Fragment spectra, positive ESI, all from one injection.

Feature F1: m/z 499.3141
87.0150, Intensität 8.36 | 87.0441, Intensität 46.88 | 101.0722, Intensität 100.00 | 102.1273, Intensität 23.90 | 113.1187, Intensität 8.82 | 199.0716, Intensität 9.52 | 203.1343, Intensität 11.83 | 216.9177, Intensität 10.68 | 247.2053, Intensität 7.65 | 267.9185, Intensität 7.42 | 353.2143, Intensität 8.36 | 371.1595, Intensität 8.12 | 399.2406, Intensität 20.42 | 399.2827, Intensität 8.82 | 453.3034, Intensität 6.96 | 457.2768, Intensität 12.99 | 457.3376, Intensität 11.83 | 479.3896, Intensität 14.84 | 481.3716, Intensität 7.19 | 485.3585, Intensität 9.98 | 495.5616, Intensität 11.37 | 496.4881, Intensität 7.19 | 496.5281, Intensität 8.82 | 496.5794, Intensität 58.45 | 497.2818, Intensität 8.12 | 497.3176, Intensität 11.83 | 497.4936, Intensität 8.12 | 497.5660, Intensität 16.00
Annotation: Low-mass fragments fit 102.1273 C6H16N+, 87.0441 C4H7O2+. Observed at 9.9 min.

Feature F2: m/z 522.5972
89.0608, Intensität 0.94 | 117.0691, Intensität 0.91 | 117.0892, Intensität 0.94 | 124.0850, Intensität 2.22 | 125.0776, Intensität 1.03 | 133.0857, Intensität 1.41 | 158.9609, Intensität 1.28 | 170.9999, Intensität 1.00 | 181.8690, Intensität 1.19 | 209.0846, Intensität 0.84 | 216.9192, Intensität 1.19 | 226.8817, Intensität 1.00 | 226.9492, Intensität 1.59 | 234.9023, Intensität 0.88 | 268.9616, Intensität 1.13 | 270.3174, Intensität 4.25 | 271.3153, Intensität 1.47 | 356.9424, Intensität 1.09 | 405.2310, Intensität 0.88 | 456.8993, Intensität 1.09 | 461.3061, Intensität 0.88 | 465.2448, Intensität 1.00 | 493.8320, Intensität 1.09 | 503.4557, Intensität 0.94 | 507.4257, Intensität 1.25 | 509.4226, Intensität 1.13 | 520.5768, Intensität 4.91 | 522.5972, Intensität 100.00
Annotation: The ion is C36H76N+. Observed at 10.0 min.

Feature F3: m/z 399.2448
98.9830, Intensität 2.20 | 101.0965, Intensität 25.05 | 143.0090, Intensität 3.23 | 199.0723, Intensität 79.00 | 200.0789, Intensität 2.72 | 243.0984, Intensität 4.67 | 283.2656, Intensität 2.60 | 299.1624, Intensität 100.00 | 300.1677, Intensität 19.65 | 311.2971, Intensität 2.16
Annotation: Low-mass fragments fit 101.0965 C6H13O+. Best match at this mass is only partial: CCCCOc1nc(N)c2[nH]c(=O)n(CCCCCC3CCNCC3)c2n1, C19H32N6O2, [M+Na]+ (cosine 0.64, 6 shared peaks). Observed at 10.0 min.

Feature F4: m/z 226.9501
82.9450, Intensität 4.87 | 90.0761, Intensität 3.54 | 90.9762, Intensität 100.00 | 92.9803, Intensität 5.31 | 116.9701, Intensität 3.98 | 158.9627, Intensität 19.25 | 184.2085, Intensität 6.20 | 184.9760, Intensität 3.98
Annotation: Reads as salt cluster ion (C3H3O6Na4+). A better scan would help confirm this. Confidence 0.93. Observed at 10.1 min.

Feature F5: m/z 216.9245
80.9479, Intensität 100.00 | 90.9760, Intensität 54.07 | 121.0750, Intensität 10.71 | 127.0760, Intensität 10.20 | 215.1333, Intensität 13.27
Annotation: Reads as salt cluster ion (C2O2ClF3Na3+). Confidence 0.97. Observed at 10.1 min.

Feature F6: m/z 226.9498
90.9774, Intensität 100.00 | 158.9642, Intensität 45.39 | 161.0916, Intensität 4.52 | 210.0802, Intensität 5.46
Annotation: Reads as salt cluster ion (C3HO4F3Na3+). A better scan would help confirm this. Confidence 0.82. Observed at 10.1 min.

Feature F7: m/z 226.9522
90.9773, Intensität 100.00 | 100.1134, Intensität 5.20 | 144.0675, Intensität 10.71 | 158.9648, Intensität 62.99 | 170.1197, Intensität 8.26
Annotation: Reads as salt cluster ion (C3H3O6Na4+). A better scan would help confirm this. Confidence 0.94. Observed at 10.1 min.

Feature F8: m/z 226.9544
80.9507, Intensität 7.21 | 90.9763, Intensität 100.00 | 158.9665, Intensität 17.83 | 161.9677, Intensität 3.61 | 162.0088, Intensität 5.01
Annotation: Likely inorganic or metal-containing ion. Confidence 0.80. Observed at 10.1 min.

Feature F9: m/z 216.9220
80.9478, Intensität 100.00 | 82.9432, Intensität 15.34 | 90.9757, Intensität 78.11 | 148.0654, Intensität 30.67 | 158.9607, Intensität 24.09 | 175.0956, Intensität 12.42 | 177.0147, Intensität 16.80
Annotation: Likely inorganic or metal-containing ion. Confidence 0.80. Observed at 10.2 min.

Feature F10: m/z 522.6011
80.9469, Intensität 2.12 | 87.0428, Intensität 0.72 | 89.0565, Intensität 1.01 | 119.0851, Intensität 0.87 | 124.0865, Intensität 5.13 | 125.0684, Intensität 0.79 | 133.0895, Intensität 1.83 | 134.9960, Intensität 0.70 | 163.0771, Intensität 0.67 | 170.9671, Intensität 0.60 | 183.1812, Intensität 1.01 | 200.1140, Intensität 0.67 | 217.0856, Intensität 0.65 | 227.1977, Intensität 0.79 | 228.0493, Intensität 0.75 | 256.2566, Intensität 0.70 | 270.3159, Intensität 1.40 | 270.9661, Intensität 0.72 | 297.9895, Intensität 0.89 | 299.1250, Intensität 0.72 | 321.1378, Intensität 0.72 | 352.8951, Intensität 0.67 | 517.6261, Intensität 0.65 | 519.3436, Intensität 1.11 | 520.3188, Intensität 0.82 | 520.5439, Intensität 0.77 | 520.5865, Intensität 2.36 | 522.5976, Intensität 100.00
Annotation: Low-mass fragments fit 119.0851 C9H11+, 87.0428 C4H7O2+. Observed at 10.2 min.

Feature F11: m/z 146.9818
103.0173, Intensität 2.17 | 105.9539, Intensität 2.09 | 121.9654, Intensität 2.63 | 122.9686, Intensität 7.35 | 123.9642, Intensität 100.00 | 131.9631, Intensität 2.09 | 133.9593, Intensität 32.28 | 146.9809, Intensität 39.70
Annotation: Likely inorganic or metal-containing ion. Confidence 0.80. Observed at 10.2 min.

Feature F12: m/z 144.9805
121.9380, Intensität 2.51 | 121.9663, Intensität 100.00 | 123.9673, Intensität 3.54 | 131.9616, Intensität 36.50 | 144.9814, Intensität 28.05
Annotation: Likely inorganic or metal-containing ion. Confidence 0.80. Observed at 10.3 min.

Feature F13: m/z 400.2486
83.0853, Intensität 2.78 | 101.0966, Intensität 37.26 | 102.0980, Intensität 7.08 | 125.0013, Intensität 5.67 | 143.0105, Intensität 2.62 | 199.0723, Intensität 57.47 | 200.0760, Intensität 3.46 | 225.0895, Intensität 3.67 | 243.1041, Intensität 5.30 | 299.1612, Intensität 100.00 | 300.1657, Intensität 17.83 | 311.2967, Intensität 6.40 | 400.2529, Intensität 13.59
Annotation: Ion formula probably C24H34NO4+. A better scan would help confirm this. Observed at 10.4 min.

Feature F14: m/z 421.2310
82.9463, Intensität 0.57 | 107.0698, Intensität 0.68 [C4H11O3+] | 133.0823, Intensität 1.39 | 141.1671, Intensität 0.94 | 146.9813, Intensität 5.26 [C2H5NaO4P+] | 155.1011, Intensität 0.68 | 165.0025, Intensität 0.66 | 171.1420, Intensität 0.63 | 183.2072, Intensität 0.57 | 203.0463, Intensität 2.05 | 216.9241, Intensität 1.15 | 219.0593, Intensität 0.66 | 221.0563, Intensität 7.50 | 226.9496, Intensität 0.70 | 262.8478, Intensität 0.66 | 270.1935, Intensität 0.70 | 279.0095, Intensität 0.61 | 312.0193, Intensität 0.68 | 321.1446, Intensität 12.15 [C12H27NaO6P+] | 321.2310, Intensität 0.68 | 322.1479, Intensität 1.68 | 355.1632, Intensität 0.57 | 361.1597, Intensität 0.76 | 377.3279, Intensität 1.52 | 406.3585, Intensität 0.74 | 418.9906, Intensität 0.76 | 419.2782, Intensität 1.88 | 421.2328, Intensität 100.00 [precursor]
Annotation: [M+Na]+ of C18H39O7P; best candidate, uncertain: Tri(butoxyethyl)phosphate, CCCCOCCOP(=O)(OCCOCCCC)OCCOCCCC. Confidence 0.58. Observed at 10.4 min.
Possible structures for C18H39O7P [M+Na]+ (probability): Tri(butoxyethyl)phosphate, CCCCOCCOP(=O)(OCCOCCCC)OCCOCCCC 67%; none of these 33%

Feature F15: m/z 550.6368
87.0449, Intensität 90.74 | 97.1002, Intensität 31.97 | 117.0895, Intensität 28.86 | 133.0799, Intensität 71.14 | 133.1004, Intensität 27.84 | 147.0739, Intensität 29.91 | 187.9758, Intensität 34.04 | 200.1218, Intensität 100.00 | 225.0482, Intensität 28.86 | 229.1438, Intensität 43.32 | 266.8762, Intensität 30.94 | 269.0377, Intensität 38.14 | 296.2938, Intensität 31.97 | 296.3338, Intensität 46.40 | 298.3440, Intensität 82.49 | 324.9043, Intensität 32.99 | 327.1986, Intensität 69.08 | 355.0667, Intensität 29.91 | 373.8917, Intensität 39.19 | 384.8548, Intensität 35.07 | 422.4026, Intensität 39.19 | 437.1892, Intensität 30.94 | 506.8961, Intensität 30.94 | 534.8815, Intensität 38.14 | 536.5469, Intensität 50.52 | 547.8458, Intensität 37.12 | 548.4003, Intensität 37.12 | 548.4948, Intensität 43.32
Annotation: Low-mass fragments fit 133.1004 C10H13+, 97.1002 C7H13+. Observed at 10.4 min.

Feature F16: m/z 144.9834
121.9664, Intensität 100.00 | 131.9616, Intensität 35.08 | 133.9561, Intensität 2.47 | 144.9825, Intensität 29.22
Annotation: Likely inorganic or metal-containing ion. Confidence 0.80. Observed at 10.4 min.

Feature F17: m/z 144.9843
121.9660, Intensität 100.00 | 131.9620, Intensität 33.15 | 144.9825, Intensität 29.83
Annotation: Reads as chromium adduct ion (CrC2H7NO3+). Confidence 0.86. Observed at 10.4 min.

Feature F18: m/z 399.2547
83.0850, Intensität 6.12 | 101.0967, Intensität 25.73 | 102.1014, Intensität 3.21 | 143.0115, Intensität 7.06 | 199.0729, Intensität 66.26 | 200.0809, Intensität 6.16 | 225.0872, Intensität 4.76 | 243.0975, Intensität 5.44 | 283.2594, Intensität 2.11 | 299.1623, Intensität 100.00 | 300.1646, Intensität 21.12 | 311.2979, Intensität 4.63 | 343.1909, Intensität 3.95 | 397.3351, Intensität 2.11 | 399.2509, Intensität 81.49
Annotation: Low-mass fragments fit 101.0967 C6H13O+, 83.0850 C6H11+. Observed at 10.4 min.

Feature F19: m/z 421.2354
90.9771, Intensität 0.52 | 146.9816, Intensität 3.05 [C2H5NaO4P+] | 148.9850, Intensität 0.51 | 158.9632, Intensität 0.56 | 195.1197, Intensität 0.97 | 203.0414, Intensität 1.06 | 216.9195, Intensität 1.20 | 221.0535, Intensität 3.86 [C6H15NaO5P+] | 222.0579, Intensität 0.52 | 223.1178, Intensität 1.02 | 226.9534, Intensität 1.49 | 321.1427, Intensität 13.20 [C12H27NaO6P+] | 322.1453, Intensität 2.01 | 323.1533, Intensität 0.73 | 377.3264, Intensität 0.59 | 405.3555, Intensität 0.68 | 407.3343, Intensität 0.88 | 412.7614, Intensität 0.54 | 419.2766, Intensität 0.92 | 419.3946, Intensität 0.69 | 421.2325, Intensität 100.00 [precursor]
Annotation: [M+Na]+ of C18H39O7P; best candidate, uncertain: Tri(butoxyethyl)phosphate, CCCCOCCOP(=O)(OCCOCCCC)OCCOCCCC. A better scan would help confirm this. Confidence 0.53. Observed at 10.4 min.
Possible structures for C18H39O7P [M+Na]+ (probability): Tri(butoxyethyl)phosphate, CCCCOCCOP(=O)(OCCOCCCC)OCCOCCCC 60%; none of these 40%

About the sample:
Mass spectrometer: maXis
Study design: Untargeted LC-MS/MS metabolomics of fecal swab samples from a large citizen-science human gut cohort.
Run type: blank
Project: AmericanGut3K dataset
Repository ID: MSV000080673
